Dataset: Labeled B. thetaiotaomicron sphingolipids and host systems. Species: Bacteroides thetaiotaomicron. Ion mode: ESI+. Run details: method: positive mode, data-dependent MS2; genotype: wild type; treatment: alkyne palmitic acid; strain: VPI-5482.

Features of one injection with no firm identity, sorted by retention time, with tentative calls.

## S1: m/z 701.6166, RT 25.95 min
102.100 4
105.070 18 C8H9+
117.070 11 C9H9+
122.096 5 C8H12N+
131.085 13 C10H11+
139.152 4
145.101 8 C11H13+
159.117 4
191.965 4
201.164 6 C15H21+
211.105 5
221.025 4
265.803 4
355.298 16 C25H39O+
367.299 8 C26H39O+
384.325 100 C26H42NO+
401.352 11 C26H45N2O+
470.014 4
ID: Best ion formula, uncertain: C44H81N2O4+.
Structure candidates for C44H80N2O4 [M+H]+, most likely first: CCCCCCC(O)CCCCCCCCCCC(=O)NCc1cccc(CNC(=O)CCCCCCCCCCC(O)CCCCCC)c1, p=52%; not listed, p=48%

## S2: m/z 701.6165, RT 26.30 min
105.070 18 C8H9+
109.101 4
117.070 10 C9H9+
122.097 3
131.085 15 C10H11+
135.112 3
145.101 8 C11H13+
179.885 3
187.147 4
244.171 3
355.298 13
355.883 3
367.298 5 C26H39O+
384.325 100 C26H42NO+
401.351 11 C26H45N2O+
421.678 3
627.157 3
701.611 3 precursor
ID: Best ion formula, uncertain: C44H81N2O4+.
Structure candidates for C44H80N2O4 [M+H]+, most likely first: CCCCCCC(O)CCCCCCCCCCC(=O)NCc1cccc(CNC(=O)CCCCCCCCCCC(O)CCCCCC)c1, p=52%; not listed, p=48%

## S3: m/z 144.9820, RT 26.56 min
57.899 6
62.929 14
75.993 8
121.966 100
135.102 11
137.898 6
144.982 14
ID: Likely inorganic or metal-containing ion.

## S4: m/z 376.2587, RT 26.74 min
50.997 1
57.070 4 C4H9+ (*C(C)(C)C)
68.929 2
80.066 1
100.972 1
150.085 1
163.852 1
179.870 2
209.128 4 C11H17N2O2+
254.052 1
292.202 4 C16H26N3O2+ (*Nc1cc(NC(=O)C(C)(C)C)cc(NC(=O)C(C)(C)C)c1)
293.185 12 C16H25N2O3+ (C5H9N lost)
302.185 11 C17H24N3O2+ (C4H10O lost)
331.107 1
358.248 4 C21H32N3O2+ (H2O lost)
363.693 1
376.259 100 precursor
ID: Likely CC(C)(C)C(=O)Nc1cc(NC(=O)C(C)(C)C)cc(NC(=O)C(C)(C)C)c1 (C21H33N3O3, [M+H]+).
Structure candidates for C21H33N3O3 [M+H]+, most likely first: CC(C)(C)C(=O)Nc1cc(NC(=O)C(C)(C)C)cc(NC(=O)C(C)(C)C)c1, p=74%; not listed, p=26%

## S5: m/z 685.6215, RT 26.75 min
65.052 3
105.070 47 C8H9+
111.881 5
117.070 10 C9H9+
122.097 5 C8H12N+
131.086 12 C10H11+
155.087 4
170.931 4
173.132 7 C13H17+
211.092 4
240.080 4
355.299 10 C25H39O+
384.326 46 C26H42NO+
386.341 100 C26H44NO+
392.339 4
397.281 4
401.351 6 C26H45N2O+
638.617 4
ID: Best ion formula, uncertain: C44H81N2O3+.
Structure candidates for C44H80N2O3 [M+H]+, most likely first: CCCCCCCCCCCCCCCCCC(=O)NCc1cccc(CNC(=O)CCCCCCCCCCC(O)CCCCCC)c1, p=15%; CCCCCCCCCCCCCCCCCC(=O)NCc1ccc(CNC(=O)CCCCCCCCCCC(O)CCCCCC)cc1 (in silico), p=4%; not listed, p=81%

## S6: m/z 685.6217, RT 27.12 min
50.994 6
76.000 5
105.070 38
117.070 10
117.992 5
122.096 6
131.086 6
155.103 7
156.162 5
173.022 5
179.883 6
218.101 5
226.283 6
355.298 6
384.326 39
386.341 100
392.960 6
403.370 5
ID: Fragments with one fitting formula: 131.086 C10H11+, 122.096 C8H12N+, 117.070 C9H9+, 105.070 C8H9+. Tentative formulas, best first: C44H81N2O3+, score 0.16.

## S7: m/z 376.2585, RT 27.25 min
57.070 4 C4H9+ (*C(C)(C)C)
68.931 2
84.080 1 C5H10N+
84.093 2
147.169 1
155.098 1
209.128 4 C11H17N2O2+
292.201 5 C16H26N3O2+ (*Nc1cc(NC(=O)C(C)(C)C)cc(NC(=O)C(C)(C)C)c1)
293.185 12 C16H25N2O3+ (C5H9N lost)
302.186 12 C17H24N3O2+ (C4H10O lost)
358.248 3 C21H32N3O2+ (H2O lost)
376.258 100 precursor
ID: Likely CC(C)(C)C(=O)Nc1cc(NC(=O)C(C)(C)C)cc(NC(=O)C(C)(C)C)c1 (C21H33N3O3, [M+H]+).
Structure candidates for C21H33N3O3 [M+H]+, most likely first: CC(C)(C)C(=O)Nc1cc(NC(=O)C(C)(C)C)cc(NC(=O)C(C)(C)C)c1, p=75%; not listed, p=25%

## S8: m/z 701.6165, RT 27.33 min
65.021 3
95.955 3
105.070 17 C8H9+
117.070 14 C9H9+
120.081 4 C8H10N+
131.085 16 C10H11+
145.101 6 C11H13+
173.132 4
201.164 4
215.180 5 C16H23+
355.298 19
367.298 6 C26H39O+
368.829 3
384.325 100 C26H42NO+
401.352 11 C26H45N2O+
444.295 3
568.016 3
672.007 3
ID: Best ion formula, uncertain: C44H81N2O4+. Likely class: Fatty Acyls.
Structure candidates for C44H80N2O4 [M+H]+, most likely first: CCCCCCC(O)CCCCCCCCCCC(=O)NCc1cccc(CNC(=O)CCCCCCCCCCC(O)CCCCCC)c1, p=53%; not listed, p=47%

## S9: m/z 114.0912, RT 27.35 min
53.911 1
55.054 1 C4H7+ (C2H5NO lost)
67.054 1 C5H7+ (CH5NO lost)
68.050 1 C4H6N+ (C2H6O lost)
69.070 13 C5H9+ (CH3NO lost)
71.085 2 C5H11+ (HNCO lost)
72.081 2 C4H10N+ (C2H2O lost)
78.983 1
79.054 19 C6H7+ (H2O + NH3 lost)
86.096 2 C5H12N+ (CO lost)
96.081 10 C6H10N+ (H2O lost)
97.065 4 C6H9O+ (NH3 lost)
98.005 1
114.091 100 precursor
ID: Likely Caprolactam, OC1=NCCCCC1 or a close isomer (C6H11NO, [M+H]+).
Structure candidates for C6H11NO [M+H]+, most likely first: Caprolactam, OC1=NCCCCC1, p=36%; Cyclohexanone oxime, ON=C1CCCCC1, p=7%; not listed, p=57%

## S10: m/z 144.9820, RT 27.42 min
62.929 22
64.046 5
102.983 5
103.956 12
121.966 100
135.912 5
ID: Likely inorganic or metal-containing ion.

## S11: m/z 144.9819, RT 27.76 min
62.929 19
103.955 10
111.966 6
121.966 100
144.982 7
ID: Likely inorganic or metal-containing ion.

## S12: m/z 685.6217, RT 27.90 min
57.070 4 C4H9+
73.888 4
94.055 4
105.070 43 C8H9+
114.003 4
117.070 11 C9H9+
122.096 6 C8H12N+
130.859 4
131.085 9 C10H11+
156.188 6
159.117 5 C12H15+
249.001 5
283.195 5
355.299 9 C25H39O+
384.325 50 C26H42NO+
386.341 100 C26H44NO+
401.350 6
505.174 4
ID: Best ion formula, uncertain: C44H81N2O3+.
Structure candidates for C44H80N2O3 [M+H]+, most likely first: CCCCCCCCCCCCCCCCCC(=O)NCc1cccc(CNC(=O)CCCCCCCCCCC(O)CCCCCC)c1, p=15%; CCCCCCCCCCCCCCCCCC(=O)NCc1ccc(CNC(=O)CCCCCCCCCCC(O)CCCCCC)cc1 (in silico), p=4%; not listed, p=81%

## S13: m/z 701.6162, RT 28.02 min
100.032 3
105.070 20 C8H9+
117.070 8 C9H9+
128.149 3
131.085 15 C10H11+
145.101 6 C11H13+
155.102 3
201.163 5 C15H21+
343.831 3
352.703 3
355.299 13 C25H39O+
367.298 6
384.325 100 C26H42NO+
401.351 11
533.889 3
663.041 3
ID: Best ion formula, uncertain: C44H81N2O4+. Likely class: Fatty Acyls.
Structure candidates for C44H80N2O4 [M+H]+, most likely first: CCCCCCC(O)CCCCCCCCCCC(=O)NCc1cccc(CNC(=O)CCCCCCCCCCC(O)CCCCCC)c1, p=53%; not listed, p=47%

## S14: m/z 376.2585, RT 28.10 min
57.070 4 C4H9+ (*C(C)(C)C)
63.972 1
71.060 1 C3H7N2+
73.046 1
117.986 1
121.157 1
179.885 1
187.097 1
209.128 3 C11H17N2O2+
255.732 1
275.175 1 C16H23N2O2+ (*c1cc(NC(=O)C(C)(C)C)cc(NC(=O)C(C)(C)C)c1)
292.201 4 C16H26N3O2+ (*Nc1cc(NC(=O)C(C)(C)C)cc(NC(=O)C(C)(C)C)c1)
293.185 10 C16H25N2O3+ (C5H9N lost)
302.186 12 C17H24N3O2+ (C4H10O lost)
358.249 2 C21H32N3O2+ (H2O lost)
376.258 100 precursor
ID: Likely CC(C)(C)C(=O)Nc1cc(NC(=O)C(C)(C)C)cc(NC(=O)C(C)(C)C)c1 (C21H33N3O3, [M+H]+).
Structure candidates for C21H33N3O3 [M+H]+, most likely first: CC(C)(C)C(=O)Nc1cc(NC(=O)C(C)(C)C)cc(NC(=O)C(C)(C)C)c1, p=75%; not listed, p=25%

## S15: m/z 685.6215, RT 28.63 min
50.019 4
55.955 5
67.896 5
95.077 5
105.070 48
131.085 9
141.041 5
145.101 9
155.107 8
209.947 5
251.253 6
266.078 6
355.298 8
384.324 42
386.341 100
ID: Fragments with one fitting formula: 145.101 C11H13+, 131.085 C10H11+, 105.070 C8H9+.
